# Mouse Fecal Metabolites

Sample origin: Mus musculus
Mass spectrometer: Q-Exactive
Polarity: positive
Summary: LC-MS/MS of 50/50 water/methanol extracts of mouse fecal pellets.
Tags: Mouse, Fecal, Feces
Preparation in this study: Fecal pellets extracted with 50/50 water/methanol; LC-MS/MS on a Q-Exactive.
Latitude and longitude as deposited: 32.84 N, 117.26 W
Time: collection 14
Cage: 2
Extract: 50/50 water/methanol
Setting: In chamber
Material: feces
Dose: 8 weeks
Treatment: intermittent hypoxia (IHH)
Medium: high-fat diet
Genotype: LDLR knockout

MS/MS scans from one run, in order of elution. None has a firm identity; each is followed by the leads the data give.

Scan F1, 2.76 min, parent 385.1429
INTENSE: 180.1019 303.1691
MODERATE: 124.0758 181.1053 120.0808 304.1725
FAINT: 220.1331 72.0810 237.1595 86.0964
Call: By mass alone: 120.0808 C8H10N+. Ranked ion formulas (unconfirmed): C17H25N2O6S+ 0.19. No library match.

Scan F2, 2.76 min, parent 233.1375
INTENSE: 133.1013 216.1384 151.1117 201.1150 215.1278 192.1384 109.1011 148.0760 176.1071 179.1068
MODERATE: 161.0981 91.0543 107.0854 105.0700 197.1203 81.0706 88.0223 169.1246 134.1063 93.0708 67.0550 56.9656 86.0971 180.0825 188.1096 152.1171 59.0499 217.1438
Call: Mass differences fit H2O to 215.1278, 3 H2O to 179.1068. By mass alone: 133.1013 C10H13+, 109.1011 C8H13+, 107.0854 C8H11+, 105.0700 C8H9+, 93.0708 C7H9+, 91.0543 C7H7+, 81.0706 C6H9+, 67.0550 C5H7+. Often a marker: 91.0543 (benzyl or tropylium); isomers are possible. Ranked ion formulas (unconfirmed): C12H17N4O+ 0.21. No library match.

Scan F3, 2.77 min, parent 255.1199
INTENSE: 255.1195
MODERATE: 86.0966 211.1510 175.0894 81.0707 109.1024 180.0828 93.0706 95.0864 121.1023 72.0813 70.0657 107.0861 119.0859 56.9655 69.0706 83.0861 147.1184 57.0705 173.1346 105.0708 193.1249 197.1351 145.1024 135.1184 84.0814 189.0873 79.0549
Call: By mass alone: 119.0859 C9H11+, 109.1024 C8H13+, 95.0864 C7H11+, 93.0706 C7H9+, 86.0966 C5H12N+, 83.0861 C6H11+, 81.0707 C6H9+, 69.0706 C5H9+. Often a marker: 86.0966 (leucine or isoleucine immonium); isomers are possible. Formula: undetermined. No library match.

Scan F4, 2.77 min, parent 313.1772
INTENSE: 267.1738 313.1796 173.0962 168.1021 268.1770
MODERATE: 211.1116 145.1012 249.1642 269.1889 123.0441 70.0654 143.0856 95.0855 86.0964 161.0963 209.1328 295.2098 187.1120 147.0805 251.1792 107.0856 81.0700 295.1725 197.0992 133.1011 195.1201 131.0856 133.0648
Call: Mass differences fit CO2 to 269.1889, CH2O2 to 267.1738. By mass alone: 145.1012 C11H13+, 143.0856 C11H11+, 133.1011 C10H13+, 107.0856 C8H11+, 95.0855 C7H11+, 86.0964 C5H12N+, 81.0700 C6H9+, 70.0654 C4H8N+. Formula: undetermined. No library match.

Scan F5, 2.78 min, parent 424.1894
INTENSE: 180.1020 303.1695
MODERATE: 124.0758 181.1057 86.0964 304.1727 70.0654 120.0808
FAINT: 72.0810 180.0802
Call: By mass alone: 120.0808 C8H10N+, 86.0964 C5H12N+, 70.0654 C4H8N+. Ranked ion formulas (unconfirmed): C20H30N3O5S+ 0.11. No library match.

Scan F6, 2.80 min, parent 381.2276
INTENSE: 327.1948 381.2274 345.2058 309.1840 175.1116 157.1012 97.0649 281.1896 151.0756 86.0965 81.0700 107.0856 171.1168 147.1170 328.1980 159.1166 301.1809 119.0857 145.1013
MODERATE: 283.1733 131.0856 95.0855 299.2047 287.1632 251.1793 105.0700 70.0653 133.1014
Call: Mass differences fit 2 H2O to 345.2058, 3 H2O to 327.1948. By mass alone: 171.1168 C13H15+, 159.1166 C12H15+, 157.1012 C12H13+, 147.1170 C11H15+, 119.0857 C9H11+, 107.0856 C8H11+, 86.0965 C5H12N+, 81.0700 C6H9+. Often a marker: 86.0965 (leucine or isoleucine immonium); isomers are possible. Ranked ion formulas (unconfirmed): C22H29N4O2+ 0.17. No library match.

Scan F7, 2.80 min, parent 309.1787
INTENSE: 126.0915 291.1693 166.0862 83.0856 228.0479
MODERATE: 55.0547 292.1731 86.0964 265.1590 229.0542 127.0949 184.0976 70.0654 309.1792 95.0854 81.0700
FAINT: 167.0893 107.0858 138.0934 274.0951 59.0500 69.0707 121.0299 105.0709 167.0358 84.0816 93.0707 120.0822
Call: Mass differences fit H2O to 291.1693. Tentative composition C16H25N2O4+. This spectrum alone may not be enough to confirm it. (p = 0.69)

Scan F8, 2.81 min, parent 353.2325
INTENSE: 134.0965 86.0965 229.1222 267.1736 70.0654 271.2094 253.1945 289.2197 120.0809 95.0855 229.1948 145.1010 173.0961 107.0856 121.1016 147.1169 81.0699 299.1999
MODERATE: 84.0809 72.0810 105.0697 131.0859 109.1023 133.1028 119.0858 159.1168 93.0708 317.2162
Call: Mass differences fit 3 H2O to 299.1999. By mass alone: 145.1010 C11H13+, 134.0965 C9H12N+, 121.1016 C9H13+, 120.0809 C8H10N+, 107.0856 C8H11+, 95.0855 C7H11+, 86.0965 C5H12N+, 70.0654 C4H8N+. Often a marker: 120.0809 (phenylalanine immonium), 86.0965 (leucine or isoleucine immonium), 70.0654 (proline immonium); isomers are possible. Ranked ion formulas (unconfirmed): C21H29N4O+ 0.21. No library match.

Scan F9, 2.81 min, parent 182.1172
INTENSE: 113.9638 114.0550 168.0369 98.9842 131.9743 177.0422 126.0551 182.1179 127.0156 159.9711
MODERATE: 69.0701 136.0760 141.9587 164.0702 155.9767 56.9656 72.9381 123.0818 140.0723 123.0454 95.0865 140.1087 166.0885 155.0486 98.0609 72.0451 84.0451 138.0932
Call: Mass differences fit C2H6O to 136.0760, C4H8 to 126.0551, C5H8 to 114.0550. Tentative composition C10H16NO2+. A better scan would help confirm this. Some main peaks are unassigned, so the spectrum may be mixed.

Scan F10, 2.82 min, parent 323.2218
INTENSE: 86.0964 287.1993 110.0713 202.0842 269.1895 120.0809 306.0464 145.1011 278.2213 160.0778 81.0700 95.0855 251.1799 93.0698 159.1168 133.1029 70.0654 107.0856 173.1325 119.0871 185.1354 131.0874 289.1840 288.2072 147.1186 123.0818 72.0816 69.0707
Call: Mass differences fit 2 H2O to 287.1993, 3 H2O to 269.1895. By mass alone: 159.1168 C12H15+, 145.1011 C11H13+, 120.0809 C8H10N+, 95.0855 C7H11+, 93.0698 C7H9+, 86.0964 C5H12N+, 81.0700 C6H9+, 70.0654 C4H8N+. Often a marker: 120.0809 (phenylalanine immonium), 86.0964 (leucine or isoleucine immonium), 70.0654 (proline immonium); isomers are possible. Formula: undetermined. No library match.

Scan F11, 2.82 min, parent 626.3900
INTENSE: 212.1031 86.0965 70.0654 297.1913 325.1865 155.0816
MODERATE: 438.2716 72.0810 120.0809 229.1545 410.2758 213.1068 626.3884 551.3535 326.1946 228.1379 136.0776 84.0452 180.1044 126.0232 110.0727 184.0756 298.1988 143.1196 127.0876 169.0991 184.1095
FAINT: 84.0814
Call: Tentatively CCC(C)C(NC(=O)CNC(=O)C(CC(C)C)NC(=O)C1CCCN1)C(=O)NC(C(=O)NCC(=O)NCC(=O)O)C(C)CC or a related isomer (C29H51N7O8, [M+H]+). (p = 0.51)

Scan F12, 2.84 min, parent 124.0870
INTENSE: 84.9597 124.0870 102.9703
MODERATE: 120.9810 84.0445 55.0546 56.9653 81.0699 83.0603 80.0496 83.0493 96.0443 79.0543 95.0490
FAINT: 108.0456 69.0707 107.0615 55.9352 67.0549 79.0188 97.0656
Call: Tentative composition C6H10N3+.

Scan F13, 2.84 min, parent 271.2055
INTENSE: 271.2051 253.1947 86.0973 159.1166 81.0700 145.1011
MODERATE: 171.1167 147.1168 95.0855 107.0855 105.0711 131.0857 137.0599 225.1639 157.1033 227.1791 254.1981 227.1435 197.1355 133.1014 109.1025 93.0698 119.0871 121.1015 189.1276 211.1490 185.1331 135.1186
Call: Mass differences fit H2O to 253.1947, C2H6O to 225.1639. By mass alone: 159.1166 C12H15+, 147.1168 C11H15+, 145.1011 C11H13+, 131.0857 C10H11+, 107.0855 C8H11+, 105.0711 C8H9+, 95.0855 C7H11+, 81.0700 C6H9+. Formula: undetermined. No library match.

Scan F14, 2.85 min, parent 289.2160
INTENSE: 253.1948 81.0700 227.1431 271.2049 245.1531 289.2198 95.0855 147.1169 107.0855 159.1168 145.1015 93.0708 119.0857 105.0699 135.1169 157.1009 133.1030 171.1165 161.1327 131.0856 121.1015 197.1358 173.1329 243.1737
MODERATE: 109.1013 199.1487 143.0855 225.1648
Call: Mass differences fit H2O to 271.2049, 2 H2O to 253.1948, C2H6O to 243.1737. By mass alone: 159.1168 C12H15+, 147.1169 C11H15+, 145.1015 C11H13+, 119.0857 C9H11+, 107.0855 C8H11+, 95.0855 C7H11+, 93.0708 C7H9+, 81.0700 C6H9+. Formula: undetermined. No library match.

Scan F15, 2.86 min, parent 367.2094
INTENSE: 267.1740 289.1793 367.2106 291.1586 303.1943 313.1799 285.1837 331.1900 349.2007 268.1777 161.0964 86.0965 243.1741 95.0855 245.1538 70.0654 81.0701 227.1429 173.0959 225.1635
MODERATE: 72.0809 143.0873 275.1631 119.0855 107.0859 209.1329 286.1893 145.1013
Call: Mass differences fit H2O to 349.2007, 2 H2O to 331.1900, 3 H2O to 313.1799, CH2O2 + H2O to 303.1943. By mass alone: 145.1013 C11H13+, 119.0855 C9H11+, 107.0859 C8H11+, 95.0855 C7H11+, 86.0965 C5H12N+, 81.0701 C6H9+, 72.0809 C4H10N+, 70.0654 C4H8N+. Often a marker: 86.0965 (leucine or isoleucine immonium), 70.0654 (proline immonium); isomers are possible. Formula: undetermined. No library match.

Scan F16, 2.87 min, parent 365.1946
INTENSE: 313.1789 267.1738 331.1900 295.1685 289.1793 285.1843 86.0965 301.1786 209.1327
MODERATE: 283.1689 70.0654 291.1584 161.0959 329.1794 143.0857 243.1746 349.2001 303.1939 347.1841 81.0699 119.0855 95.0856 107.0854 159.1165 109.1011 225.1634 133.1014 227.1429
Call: Mass differences fit H2O to 347.1841, CH2O2 + H2O to 301.1786. By mass alone: 143.0857 C11H11+, 119.0855 C9H11+, 109.1011 C8H13+, 107.0854 C8H11+, 95.0856 C7H11+, 86.0965 C5H12N+, 81.0699 C6H9+, 70.0654 C4H8N+. Often a marker: 86.0965 (leucine or isoleucine immonium), 70.0654 (proline immonium); isomers are possible. Formula: undetermined. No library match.

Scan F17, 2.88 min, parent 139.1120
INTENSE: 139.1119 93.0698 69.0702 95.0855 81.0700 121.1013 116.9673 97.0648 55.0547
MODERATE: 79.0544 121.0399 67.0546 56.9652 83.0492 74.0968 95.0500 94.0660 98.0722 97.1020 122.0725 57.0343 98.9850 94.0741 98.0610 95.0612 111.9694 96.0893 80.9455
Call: Mass differences fit H2O to 121.1013, C3H6 to 97.0648, C2H6O to 93.0698, C4H8 to 83.0492. Likely formula C9H14O ([M+H]+, ion C9H15O+). (p = 0.72).
Possible structures for C9H14O [M+H]+ (probability): Trans,cis-2,6-Nonadienal, CCC=CCCC=CC=O 0.06 | 2-prop-2-enylcyclohexan-1-one, C=CCC1CCCCC1=O 0.04 | something else 0.90

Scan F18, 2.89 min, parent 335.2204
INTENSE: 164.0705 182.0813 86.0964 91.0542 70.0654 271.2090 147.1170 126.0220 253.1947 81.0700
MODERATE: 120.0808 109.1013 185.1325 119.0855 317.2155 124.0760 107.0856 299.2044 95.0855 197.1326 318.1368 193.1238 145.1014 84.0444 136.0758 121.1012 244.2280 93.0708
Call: By mass alone: 147.1170 C11H15+, 120.0808 C8H10N+, 119.0855 C9H11+, 109.1013 C8H13+, 91.0542 C7H7+, 86.0964 C5H12N+, 81.0700 C6H9+, 70.0654 C4H8N+. Often a marker: 120.0808 (phenylalanine immonium), 91.0542 (benzyl or tropylium), 86.0964 (leucine or isoleucine immonium); isomers are possible. Formula: undetermined. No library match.

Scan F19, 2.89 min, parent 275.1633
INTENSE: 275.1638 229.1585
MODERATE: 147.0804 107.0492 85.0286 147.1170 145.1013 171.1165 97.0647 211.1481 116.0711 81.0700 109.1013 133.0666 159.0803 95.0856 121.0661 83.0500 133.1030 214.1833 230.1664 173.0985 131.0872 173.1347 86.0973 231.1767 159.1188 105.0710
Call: Mass differences fit CH2O2 to 229.1585, CH2O2 + H2O to 211.1481. By mass alone: 147.1170 C11H15+, 145.1013 C11H13+, 109.1013 C8H13+, 95.0856 C7H11+, 86.0973 C5H12N+, 85.0286 C4H5O2+, 83.0500 C5H7O+, 81.0700 C6H9+. Often a marker: 86.0973 (leucine or isoleucine immonium); isomers are possible. Formula: undetermined. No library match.
